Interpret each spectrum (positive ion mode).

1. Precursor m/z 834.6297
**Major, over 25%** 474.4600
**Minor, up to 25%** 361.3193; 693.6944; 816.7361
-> Composition C49H89NO7P+; not identified further. This scan alone may not settle the call. Eluted at 3804 s.

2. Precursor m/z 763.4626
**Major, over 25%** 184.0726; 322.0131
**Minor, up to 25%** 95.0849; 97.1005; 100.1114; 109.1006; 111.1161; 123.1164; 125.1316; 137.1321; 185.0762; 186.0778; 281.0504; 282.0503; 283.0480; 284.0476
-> Small ions: 137.1321 C10H17+, 123.1164 C9H15+, 111.1161 C8H15+, 109.1006 C8H13+, 100.1114 C6H14N+, 97.1005 C7H13+, 95.0849 C7H11+. Eluted at 3806 s.

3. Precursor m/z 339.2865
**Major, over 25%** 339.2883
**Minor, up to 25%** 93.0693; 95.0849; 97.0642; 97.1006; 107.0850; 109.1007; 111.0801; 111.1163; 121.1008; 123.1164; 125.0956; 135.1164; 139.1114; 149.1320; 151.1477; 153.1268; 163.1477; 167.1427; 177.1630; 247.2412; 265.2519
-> Ion C21H39O3+, likely [M+H-H2O]+ of C21H40O4; structure open. Eluted at 3807 s.
Peaks:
  93.0693 = C7H9+
  95.0849 = C7H11+
  97.0642 = C6H9O+
  97.1006 = C7H13+
  107.0850 = C8H11+
  109.1007 = C8H13+
  111.0801 = C7H11O+
  111.1163 = C8H15+
  121.1008 = C9H13+
  123.1164 = C9H15+
  125.0956 = C8H13O+
  135.1164 = C10H15+
  139.1114 = C9H15O+
  149.1320 = C11H17+
  151.1477 = C11H19+
  153.1268 = C10H17O+
  163.1477 = C12H19+
  167.1427 = C11H19O+
  177.1630 = C13H21+
  247.2412 = C18H31+
  265.2519 = C18H33O+
  339.2883 = C21H39O3+ precursor

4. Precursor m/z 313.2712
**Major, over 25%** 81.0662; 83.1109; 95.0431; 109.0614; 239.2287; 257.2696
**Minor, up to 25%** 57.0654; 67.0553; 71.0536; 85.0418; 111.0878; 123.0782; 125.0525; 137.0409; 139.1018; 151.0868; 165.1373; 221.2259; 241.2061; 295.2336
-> Best ion formula, uncertain: C19H37O3+. This scan alone may not settle the call. Much of the strong signal is not assigned to this ion. Eluted at 3809 s.

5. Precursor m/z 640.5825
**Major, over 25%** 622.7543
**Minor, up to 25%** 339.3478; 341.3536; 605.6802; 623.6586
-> Best ion formula, uncertain: C39H78NO5+. This scan alone may not settle the call. Much of the strong signal is not assigned to this ion. Eluted at 3814 s.

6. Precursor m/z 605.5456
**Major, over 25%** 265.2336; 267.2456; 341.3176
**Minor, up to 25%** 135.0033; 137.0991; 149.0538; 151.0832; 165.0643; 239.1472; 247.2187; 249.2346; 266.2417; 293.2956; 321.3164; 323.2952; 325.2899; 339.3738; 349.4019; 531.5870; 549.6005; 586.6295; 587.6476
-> Composition C39H73O4+; not identified further. This scan alone may not settle the call. Eluted at 3816 s.

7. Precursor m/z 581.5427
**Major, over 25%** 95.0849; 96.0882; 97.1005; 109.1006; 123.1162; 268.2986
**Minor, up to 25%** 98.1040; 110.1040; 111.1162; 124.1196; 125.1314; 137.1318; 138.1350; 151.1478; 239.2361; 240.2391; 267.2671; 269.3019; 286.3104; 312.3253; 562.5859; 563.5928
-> Best ion formula, uncertain: C37H73O4+. Eluted at 3819 s.
Peaks:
  95.0849 = C7H11+
  97.1005 = C7H13+
  109.1006 = C8H13+
  111.1162 = C8H15+
  123.1162 = C9H15+
  125.1314 = C9H17+
  137.1318 = C10H17+
  151.1478 = C11H19+
  239.2361 = C16H31O+
  267.2671 = C18H35O+

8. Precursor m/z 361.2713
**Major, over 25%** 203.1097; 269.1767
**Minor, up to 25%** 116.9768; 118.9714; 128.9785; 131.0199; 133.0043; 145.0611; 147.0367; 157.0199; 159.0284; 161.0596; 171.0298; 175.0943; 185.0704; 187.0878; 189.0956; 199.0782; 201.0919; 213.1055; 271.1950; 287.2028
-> Best ion formula, uncertain: C23H37O3+. Much of the strong signal is not assigned to this ion. Eluted at 3822 s.

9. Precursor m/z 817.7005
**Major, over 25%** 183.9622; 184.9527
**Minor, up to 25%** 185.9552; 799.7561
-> Best ion formula, uncertain: C47H96N2O6P+. What was isolated is the M+2 isotope of that ion. Eluted at 3825 s.

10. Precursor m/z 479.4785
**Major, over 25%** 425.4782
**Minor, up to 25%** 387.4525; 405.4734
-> Best ion formula, uncertain: C32H63O2+. This scan alone may not settle the call. Much of the strong signal is not assigned to this ion. Eluted at 3829 s.

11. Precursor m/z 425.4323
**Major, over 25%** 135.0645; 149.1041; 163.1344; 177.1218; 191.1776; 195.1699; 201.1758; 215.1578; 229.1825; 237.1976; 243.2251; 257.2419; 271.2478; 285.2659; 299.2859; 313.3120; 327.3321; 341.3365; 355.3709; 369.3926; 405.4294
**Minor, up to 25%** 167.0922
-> Best ion formula, uncertain: C28H57O2+. Much of the strong signal is not assigned to this ion. Eluted at 3831 s.

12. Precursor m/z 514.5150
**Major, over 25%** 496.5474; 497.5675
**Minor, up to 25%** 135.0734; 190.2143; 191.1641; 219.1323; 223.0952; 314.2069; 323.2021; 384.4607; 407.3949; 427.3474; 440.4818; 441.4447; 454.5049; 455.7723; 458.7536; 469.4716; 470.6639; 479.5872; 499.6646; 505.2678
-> Best ion formula, uncertain: C32H68NO3+. This scan alone may not settle the call. Eluted at 3833 s.

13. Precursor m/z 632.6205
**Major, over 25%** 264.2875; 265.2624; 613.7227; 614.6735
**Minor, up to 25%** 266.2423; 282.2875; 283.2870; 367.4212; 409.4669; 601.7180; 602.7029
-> Best ion formula, uncertain: C42H80NO2+. What was isolated is the M+2 isotope of that ion. Eluted at 3835 s.

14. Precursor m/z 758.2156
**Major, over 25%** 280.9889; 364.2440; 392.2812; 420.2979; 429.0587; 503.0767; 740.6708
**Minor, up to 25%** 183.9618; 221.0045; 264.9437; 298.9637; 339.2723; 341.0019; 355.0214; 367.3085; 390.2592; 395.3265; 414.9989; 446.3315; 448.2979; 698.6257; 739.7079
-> Likely siloxane background ion. This scan alone may not settle the call. Eluted at 3837 s.

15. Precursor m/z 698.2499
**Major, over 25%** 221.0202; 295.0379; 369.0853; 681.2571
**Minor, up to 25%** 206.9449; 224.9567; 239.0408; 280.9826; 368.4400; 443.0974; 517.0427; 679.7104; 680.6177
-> Likely siloxane background ion. This scan alone may not settle the call. Eluted at 3838 s.

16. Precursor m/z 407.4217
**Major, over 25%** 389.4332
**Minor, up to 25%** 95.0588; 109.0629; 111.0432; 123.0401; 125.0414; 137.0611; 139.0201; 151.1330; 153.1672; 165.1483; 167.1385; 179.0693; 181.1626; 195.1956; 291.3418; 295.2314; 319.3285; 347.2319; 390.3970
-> Composition C28H55O+; not identified further. This scan alone may not settle the call. Much of the strong signal is not assigned to this ion. Eluted at 3839 s.

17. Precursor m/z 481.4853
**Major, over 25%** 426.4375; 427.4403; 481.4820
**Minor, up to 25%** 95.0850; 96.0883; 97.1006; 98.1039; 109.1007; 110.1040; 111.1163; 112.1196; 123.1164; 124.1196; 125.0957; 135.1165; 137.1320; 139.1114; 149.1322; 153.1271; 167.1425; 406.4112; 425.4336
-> Small ions: 149.1322 C11H17+, 139.1114 C9H15O+, 137.1320 C10H17+, 135.1165 C10H15+, 123.1164 C9H15+, 111.1163 C8H15+, 109.1007 C8H13+, 97.1006 C7H13+, 95.0850 C7H11+. Eluted at 3840 s.

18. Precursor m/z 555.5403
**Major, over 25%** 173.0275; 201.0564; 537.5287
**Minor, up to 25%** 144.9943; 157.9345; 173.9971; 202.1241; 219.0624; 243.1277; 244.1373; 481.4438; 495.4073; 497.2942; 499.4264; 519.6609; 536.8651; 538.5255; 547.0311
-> Best ion formula, uncertain: C34H71N2O3+. This scan alone may not settle the call. Eluted at 3842 s.

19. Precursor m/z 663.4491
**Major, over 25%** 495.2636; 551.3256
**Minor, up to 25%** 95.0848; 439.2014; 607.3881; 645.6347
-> Likely Tris(2,4-di-tert-butylphenyl)phosphate, CC(C)(C)c1ccc(OP(=O)(Oc2ccc(C(C)(C)C)cc2C(C)(C)C)Oc2ccc(C(C)(C)C)cc2C(C)(C)C)c(C(C)(C)C)c1 or a close isomer (C42H63O4P, [M+H]+). Class: Organic phosphoric acids and derivatives. Eluted at 3843 s.
Possible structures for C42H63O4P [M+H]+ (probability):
  Tris(2,4-di-tert-butylphenyl)phosphate, CC(C)(C)c1ccc(OP(=O)(Oc2ccc(C(C)(C)C)cc2C(C)(C)C)Oc2ccc(C(C)(C)C)cc2C(C)(C)C)c(C(C)(C)C)c1 (40%)
  tris(3,5-ditert-butylphenyl) phosphate, CC(C)(C)c1cc(OP(=O)(Oc2cc(C(C)(C)C)cc(C(C)(C)C)c2)Oc2cc(C(C)(C)C)cc(C(C)(C)C)c2)cc(C(C)(C)C)c1 (4%)
  something else (56%)
Peaks:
  439.2014 = C26H32O4P+
  495.2636 = C30H40O4P+
  551.3256 = C34H48O4P+
  607.3881 = C38H56O4P+

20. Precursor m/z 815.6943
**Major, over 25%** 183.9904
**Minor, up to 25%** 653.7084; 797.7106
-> Probably SM 42:1;O2, C47H95N2O6P, as [M+H]+. Eluted at 3845 s.
Peaks:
  183.9904 = C7H5O4P+•

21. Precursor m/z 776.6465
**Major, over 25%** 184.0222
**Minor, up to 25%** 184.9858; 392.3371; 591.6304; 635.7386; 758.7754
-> Best ion formula, uncertain: C44H91NO7P+. This scan alone may not settle the call. Eluted at 3850 s.

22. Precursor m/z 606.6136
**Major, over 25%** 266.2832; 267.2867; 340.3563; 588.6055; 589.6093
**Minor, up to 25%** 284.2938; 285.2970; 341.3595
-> Ion C40H80NO2+, likely [M+H]+ of C40H79NO2; structure open. Eluted at 3852 s.
Possible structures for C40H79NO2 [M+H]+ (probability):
  N-[(E,2S,3R)-3-hydroxyoctadec-4-en-2-yl]docosanamide, CCCCCCCCCCCCCC=CC(O)C(C)NC(=O)CCCCCCCCCCCCCCCCCCCCC (30%)
  something else (70%)
Peaks:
  266.2832 = C18H36N+
  284.2938 = C18H38NO+
  340.3563 = C22H46NO+
  588.6055 = C40H78NO+

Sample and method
Organism or sample type: Homo sapiens
Acquired on: LTQ Orbitrap Velos
Material: Calu-3 2B4 cells
Method: lipidomics, positive mode
Treatment: MERS-CoV expressing RFP infection
Time: 18 hours
Study: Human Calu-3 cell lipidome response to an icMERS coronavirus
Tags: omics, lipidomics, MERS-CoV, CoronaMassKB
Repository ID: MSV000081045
